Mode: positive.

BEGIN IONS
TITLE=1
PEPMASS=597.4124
597.4195 131 C30H61O11+ precursor
595.3740 130
228.2038 151
227.2000 999 C14H27O2+
133.0873 64 C6H13O3+
END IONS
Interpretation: [M+H]+ of C30H60O11; a weak lead is CCCCCCCCCCCC(=O)OCCOCCOCCOCCOCCOCCOCCOCCOCCO or something close to it. Retention time: 6.3 min.
Chance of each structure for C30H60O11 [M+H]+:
  CCCCCCCCCCCC(=O)OCCOCCOCCOCCOCCOCCOCCOCCOCCO: 0.69
  none of these: 0.31

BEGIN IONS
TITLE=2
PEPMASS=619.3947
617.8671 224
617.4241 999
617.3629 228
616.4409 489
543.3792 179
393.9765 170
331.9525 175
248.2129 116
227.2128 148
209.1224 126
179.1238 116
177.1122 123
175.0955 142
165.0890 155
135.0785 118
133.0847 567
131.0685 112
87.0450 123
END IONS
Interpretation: Tentative composition C30H60NaO11+. This ion alone may not settle the call. Retention time: 6.4 min.

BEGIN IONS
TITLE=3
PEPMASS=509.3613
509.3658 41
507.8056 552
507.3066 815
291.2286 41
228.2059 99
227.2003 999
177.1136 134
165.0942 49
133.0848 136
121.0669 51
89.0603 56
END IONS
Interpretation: [M+H]+ of C26H52O9; a weak lead is CCCCCCCCCCCC(=O)OCCOCCOCCOCCOCCOCCOCCO or something close to it. Retention time: 6.4 min.

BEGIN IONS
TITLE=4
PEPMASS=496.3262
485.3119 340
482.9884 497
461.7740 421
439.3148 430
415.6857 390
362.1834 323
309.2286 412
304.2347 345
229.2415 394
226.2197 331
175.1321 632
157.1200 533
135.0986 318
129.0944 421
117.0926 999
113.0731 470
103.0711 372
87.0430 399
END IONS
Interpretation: Fragments with one fitting formula: 117.0926 C6H13O2+, 87.0430 C4H7O2+. Retention time: 7.8 min.

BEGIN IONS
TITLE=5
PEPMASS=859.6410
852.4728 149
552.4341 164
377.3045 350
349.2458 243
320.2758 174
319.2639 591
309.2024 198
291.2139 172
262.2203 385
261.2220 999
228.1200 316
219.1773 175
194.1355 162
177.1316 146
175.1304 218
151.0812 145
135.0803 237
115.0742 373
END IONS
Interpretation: Unassigned. Retention time: 9.0 min.

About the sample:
Sample origin: Homo sapiens
Instrument: maXis
Preparation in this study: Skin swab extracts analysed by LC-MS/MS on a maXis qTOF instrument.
Material: skin swab extract
Dataset: skin swabs
